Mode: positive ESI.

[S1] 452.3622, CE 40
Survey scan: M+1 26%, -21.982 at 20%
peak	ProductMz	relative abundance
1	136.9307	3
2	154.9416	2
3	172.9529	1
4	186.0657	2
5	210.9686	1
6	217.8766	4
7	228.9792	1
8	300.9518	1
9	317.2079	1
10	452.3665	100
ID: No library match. No formula scored well. Retention time: 8.5 min.

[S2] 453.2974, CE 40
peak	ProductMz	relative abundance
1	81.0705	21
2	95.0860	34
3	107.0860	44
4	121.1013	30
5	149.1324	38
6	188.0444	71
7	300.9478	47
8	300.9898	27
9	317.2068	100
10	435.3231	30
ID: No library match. No formula scored well. Low-mass fragments fit 149.1324 C11H17+, 121.1013 C9H13+, 107.0860 C8H11+, 95.0860 C7H11+, 81.0705 C6H9+. The spectrum may be mixed. Retention time: 8.0 min.

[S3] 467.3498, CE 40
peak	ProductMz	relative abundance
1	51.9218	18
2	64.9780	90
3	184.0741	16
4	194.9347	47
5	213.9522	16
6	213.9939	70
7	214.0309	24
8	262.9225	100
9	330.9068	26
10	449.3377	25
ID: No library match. No formula scored well. The spectrum may be mixed. Retention time: 8.1 min.

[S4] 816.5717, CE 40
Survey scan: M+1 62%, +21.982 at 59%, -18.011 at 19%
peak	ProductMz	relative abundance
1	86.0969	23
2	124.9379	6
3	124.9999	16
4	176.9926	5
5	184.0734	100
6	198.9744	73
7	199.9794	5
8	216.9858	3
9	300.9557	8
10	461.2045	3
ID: Best ion formula, uncertain: C44H83NO10P+. Class: Glycerophospholipids. Estimated probability 0.81. Retention time: 10.1 min.
Annotated peaks: 184.0734 = C5H15NO4P+; 124.9999 = C2H6O4P+; 86.0969 = C5H12N+

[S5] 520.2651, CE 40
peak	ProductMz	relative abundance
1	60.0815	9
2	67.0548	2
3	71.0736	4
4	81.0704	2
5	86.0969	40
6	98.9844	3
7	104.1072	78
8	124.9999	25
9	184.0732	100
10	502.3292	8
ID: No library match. No formula scored well. Low-mass fragments fit 104.1072 C5H14NO+, 86.0969 C5H12N+, 60.0815 C3H10N+. Often a marker: 104.1072 (choline); isomers are possible. The spectrum may be mixed. Retention time: 9.4 min.

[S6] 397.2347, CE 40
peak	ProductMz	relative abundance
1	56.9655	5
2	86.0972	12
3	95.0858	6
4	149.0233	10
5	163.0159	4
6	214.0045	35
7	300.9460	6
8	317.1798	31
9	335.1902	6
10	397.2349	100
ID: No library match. No formula scored well. Low-mass fragments fit 95.0858 C7H11+, 86.0972 C5H12N+. Often a marker: 86.0972 (leucine or isoleucine immonium); isomers are possible. The spectrum may be mixed. Retention time: 8.3 min.

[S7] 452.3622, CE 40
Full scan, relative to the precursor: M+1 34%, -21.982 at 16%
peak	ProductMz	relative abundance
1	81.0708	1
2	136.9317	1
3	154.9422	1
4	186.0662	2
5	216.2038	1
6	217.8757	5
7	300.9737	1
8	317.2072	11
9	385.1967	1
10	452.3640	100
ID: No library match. No formula scored well. Low-mass fragments fit 81.0708 C6H9+. Retention time: 8.2 min.

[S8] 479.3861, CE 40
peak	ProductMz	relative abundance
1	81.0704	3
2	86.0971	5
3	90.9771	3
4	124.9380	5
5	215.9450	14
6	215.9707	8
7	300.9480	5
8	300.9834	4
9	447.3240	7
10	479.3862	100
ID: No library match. No formula scored well. Low-mass fragments fit 86.0971 C5H12N+, 81.0704 C6H9+. Often a marker: 86.0971 (leucine or isoleucine immonium); isomers are possible. The spectrum may be mixed. Retention time: 10.1 min.

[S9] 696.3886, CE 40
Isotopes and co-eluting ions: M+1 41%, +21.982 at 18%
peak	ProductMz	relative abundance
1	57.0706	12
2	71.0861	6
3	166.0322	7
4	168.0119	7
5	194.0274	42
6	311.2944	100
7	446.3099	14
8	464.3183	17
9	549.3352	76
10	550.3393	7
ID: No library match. No formula scored well. Low-mass fragments fit 71.0861 C5H11+, 57.0706 C4H9+. Retention time: 10.2 min.

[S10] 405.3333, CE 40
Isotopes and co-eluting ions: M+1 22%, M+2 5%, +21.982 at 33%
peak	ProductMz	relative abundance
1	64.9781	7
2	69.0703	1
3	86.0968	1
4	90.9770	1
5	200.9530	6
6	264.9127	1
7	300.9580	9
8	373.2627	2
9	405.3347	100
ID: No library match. No formula scored well. Low-mass fragments fit 86.0968 C5H12N+, 69.0703 C5H9+. Retention time: 9.5 min.

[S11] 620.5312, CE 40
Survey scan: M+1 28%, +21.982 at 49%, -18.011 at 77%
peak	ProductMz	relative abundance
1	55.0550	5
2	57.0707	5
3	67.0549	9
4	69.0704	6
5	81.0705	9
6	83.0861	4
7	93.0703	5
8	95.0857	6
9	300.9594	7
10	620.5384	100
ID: Best ion formula, uncertain: C39H71O5+. The selected precursor is its M+1 isotope peak. Estimated probability 0.71. Retention time: 10.9 min.

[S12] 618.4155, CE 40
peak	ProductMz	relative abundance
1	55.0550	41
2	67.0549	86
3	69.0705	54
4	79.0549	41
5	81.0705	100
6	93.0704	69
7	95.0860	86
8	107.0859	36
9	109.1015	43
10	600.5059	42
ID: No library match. Candidate ion formulas, none certain: C39H56NO5+, score 0.58. Under C39H56NO5+: assigned ions: 109.1015 C8H13+, 107.0859 C8H11+, 95.0860 C7H11+, 93.0704 C7H9+, 81.0705 C6H9+, 79.0549 C6H7+, 69.0705 C5H9+, 67.0549 C5H7+, 55.0550 C4H7+. The spectrum may be mixed. Retention time: 9.7 min.

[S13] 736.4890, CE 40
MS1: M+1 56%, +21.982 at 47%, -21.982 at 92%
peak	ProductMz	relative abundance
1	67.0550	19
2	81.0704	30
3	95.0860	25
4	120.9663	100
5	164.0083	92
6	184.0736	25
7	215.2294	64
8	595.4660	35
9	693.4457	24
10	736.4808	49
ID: Composition C39H72NNaO8P+; not identified further. Estimated probability 0.96. Retention time: 10.2 min.
Annotated peaks: 693.4457 = C37H67NaO8P+ (loss of C2H5N); 164.0083 = C2H8NNaO4P+; 95.0860 = C7H11+; 81.0704 = C6H9+; 67.0550 = C5H7+

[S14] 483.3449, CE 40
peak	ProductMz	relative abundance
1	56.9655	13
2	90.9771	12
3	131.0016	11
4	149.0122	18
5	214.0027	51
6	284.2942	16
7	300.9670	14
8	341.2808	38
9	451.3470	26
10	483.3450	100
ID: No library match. No formula scored well. Retention time: 10.5 min.

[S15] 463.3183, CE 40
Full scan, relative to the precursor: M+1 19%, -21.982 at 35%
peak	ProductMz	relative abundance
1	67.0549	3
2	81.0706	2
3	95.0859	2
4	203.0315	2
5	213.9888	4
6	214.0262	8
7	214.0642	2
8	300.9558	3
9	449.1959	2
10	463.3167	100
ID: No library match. No formula scored well. Low-mass fragments fit 95.0859 C7H11+, 81.0706 C6H9+, 67.0549 C5H7+. Retention time: 9.7 min.

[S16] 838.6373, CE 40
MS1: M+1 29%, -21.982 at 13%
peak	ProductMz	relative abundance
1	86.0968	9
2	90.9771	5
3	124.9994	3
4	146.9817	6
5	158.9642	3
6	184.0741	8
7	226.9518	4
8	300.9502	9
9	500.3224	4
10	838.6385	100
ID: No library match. No formula scored well. Low-mass fragments fit 86.0968 C5H12N+. Retention time: 10.2 min.

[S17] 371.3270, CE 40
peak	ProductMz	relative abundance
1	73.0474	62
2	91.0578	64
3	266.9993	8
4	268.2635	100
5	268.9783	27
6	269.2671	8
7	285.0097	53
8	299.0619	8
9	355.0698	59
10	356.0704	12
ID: Reads as siloxane background ion. Estimated probability 0.95. The spectrum may be mixed. Retention time: 8.2 min.

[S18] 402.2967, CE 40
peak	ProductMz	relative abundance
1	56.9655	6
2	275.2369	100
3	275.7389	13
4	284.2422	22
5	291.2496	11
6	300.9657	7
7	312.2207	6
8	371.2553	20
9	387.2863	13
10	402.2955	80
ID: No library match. No formula scored well. The spectrum may be mixed. Retention time: 9.6 min.

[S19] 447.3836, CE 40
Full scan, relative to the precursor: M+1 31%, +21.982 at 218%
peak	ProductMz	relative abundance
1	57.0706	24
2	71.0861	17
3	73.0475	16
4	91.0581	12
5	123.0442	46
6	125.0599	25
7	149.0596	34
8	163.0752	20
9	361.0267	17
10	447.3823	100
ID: [M+H]+ of C29H50O3; a weak lead is 5-(2'-Oxotricosyl)Resorcinol, CCCCCCCCCCCCCCCCCCCCCC(=O)Cc1cc(O)cc(O)c1 or something close to it. Estimated probability 0.65. Retention time: 9.5 min.
Annotated peaks: 447.3823 = C29H51O3+ (precursor); 163.0752 = C10H11O2+; 149.0596 = C9H9O2+; 125.0599 = C7H9O2+; 123.0442 = C7H7O2+; 71.0861 = C5H11+; 57.0706 = C4H9+
Ranked candidates for C29H50O3 [M+H]+: 0.65 5-(2'-Oxotricosyl)Resorcinol, CCCCCCCCCCCCCCCCCCCCCC(=O)Cc1cc(O)cc(O)c1; 0.35 none of these

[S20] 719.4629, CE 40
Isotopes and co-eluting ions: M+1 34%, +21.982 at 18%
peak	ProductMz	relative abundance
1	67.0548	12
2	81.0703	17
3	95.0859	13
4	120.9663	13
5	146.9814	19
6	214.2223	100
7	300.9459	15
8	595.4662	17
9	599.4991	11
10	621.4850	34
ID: Best ion formula, uncertain: C39H69NaO8P+. Retention time: 7.7 min.

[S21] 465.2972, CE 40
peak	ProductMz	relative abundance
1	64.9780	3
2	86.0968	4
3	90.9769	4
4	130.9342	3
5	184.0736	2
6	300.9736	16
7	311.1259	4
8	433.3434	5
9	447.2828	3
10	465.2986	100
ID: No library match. No formula scored well. Low-mass fragments fit 86.0968 C5H12N+. The spectrum may be mixed. Retention time: 8.0 min.

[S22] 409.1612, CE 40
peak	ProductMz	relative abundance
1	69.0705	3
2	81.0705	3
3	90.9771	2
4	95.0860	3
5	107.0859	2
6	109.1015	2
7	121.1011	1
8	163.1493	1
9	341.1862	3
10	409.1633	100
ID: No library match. No formula scored well. Low-mass fragments fit 163.1493 C12H19+, 121.1011 C9H13+, 109.1015 C8H13+, 107.0859 C8H11+, 95.0860 C7H11+, 81.0705 C6H9+, 69.0705 C5H9+. The spectrum may be mixed. Retention time: 10.0 min.

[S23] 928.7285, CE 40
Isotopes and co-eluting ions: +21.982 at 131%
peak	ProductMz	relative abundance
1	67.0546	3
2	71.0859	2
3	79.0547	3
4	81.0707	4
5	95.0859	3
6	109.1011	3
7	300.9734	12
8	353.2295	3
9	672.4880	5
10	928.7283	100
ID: Best ion formula, uncertain: C55H100NaO9+. The selected precursor is its M+1 isotope peak. Retention time: 10.5 min.

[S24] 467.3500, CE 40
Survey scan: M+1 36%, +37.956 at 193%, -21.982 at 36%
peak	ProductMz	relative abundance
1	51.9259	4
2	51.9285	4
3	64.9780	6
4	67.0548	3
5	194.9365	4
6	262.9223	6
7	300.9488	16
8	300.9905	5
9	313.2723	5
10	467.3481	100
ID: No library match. No formula scored well. Low-mass fragments fit 67.0548 C5H7+. Retention time: 9.2 min.

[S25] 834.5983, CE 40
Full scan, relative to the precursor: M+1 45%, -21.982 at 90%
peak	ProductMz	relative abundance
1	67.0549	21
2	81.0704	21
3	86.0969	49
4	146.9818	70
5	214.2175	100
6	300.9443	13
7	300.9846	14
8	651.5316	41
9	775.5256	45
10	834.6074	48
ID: A weak lead: PC O-38:4;O, C46H86NO8P, [M+Na]+. Estimated probability 0.51. Retention time: 8.0 min.
Annotated peaks: 834.6074 = C46H86NNaO8P+ (precursor); 775.5256 = C43H77NaO8P+ (loss of C3H9N); 214.2175 = C13H28NO+; 146.9818 = C2H5NaO4P+; 86.0969 = C5H12N+; 81.0704 = C6H9+; 67.0549 = C5H7+

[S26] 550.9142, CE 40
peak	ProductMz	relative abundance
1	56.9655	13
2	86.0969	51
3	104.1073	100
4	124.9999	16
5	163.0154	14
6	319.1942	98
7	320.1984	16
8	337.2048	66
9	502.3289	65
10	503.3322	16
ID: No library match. No formula scored well. Low-mass fragments fit 104.1073 C5H14NO+, 86.0969 C5H12N+. Often a marker: 104.1073 (choline); isomers are possible. The spectrum may be mixed. Retention time: 9.2 min.

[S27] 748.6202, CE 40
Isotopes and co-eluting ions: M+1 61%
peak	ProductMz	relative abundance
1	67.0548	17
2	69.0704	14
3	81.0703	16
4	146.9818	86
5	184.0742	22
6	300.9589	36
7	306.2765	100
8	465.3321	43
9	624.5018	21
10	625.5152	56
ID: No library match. No formula scored well. Low-mass fragments fit 81.0703 C6H9+, 69.0704 C5H9+, 67.0548 C5H7+. Retention time: 10.5 min.

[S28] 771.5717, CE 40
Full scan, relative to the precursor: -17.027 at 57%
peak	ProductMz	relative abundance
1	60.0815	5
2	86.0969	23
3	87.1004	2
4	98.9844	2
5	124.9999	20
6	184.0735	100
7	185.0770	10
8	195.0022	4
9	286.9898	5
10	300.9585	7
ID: Best ion formula, uncertain: C43H81NO8P+. Retention time: 10.5 min.

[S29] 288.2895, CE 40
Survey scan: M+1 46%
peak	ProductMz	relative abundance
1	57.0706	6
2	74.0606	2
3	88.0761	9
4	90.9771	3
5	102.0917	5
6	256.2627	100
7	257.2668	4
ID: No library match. No formula scored well. Low-mass fragments fit 102.0917 C5H12NO+, 88.0761 C4H10NO+, 57.0706 C4H9+. Retention time: 9.6 min.

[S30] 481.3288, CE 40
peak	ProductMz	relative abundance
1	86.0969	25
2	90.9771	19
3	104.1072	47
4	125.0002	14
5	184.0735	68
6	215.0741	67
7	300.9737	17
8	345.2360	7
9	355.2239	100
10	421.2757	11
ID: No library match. No formula scored well. Low-mass fragments fit 104.1072 C5H14NO+, 86.0969 C5H12N+. Often a marker: 104.1072 (choline); isomers are possible. The spectrum may be mixed. Retention time: 9.0 min.

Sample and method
Species: Triticum aestivum
Instrument: Thermo Q Exactive HF-X Orbitrap
Strain: Zhengmai 7698
Material: grain
Extract: 80% methanol
Method: positive polarity, C18
Run details: chromatography: Reversed phase; Thermo Hypersil GOLD C18 (100 x 2.1mm, 1.9um); cultivar: ZM7698
Dataset: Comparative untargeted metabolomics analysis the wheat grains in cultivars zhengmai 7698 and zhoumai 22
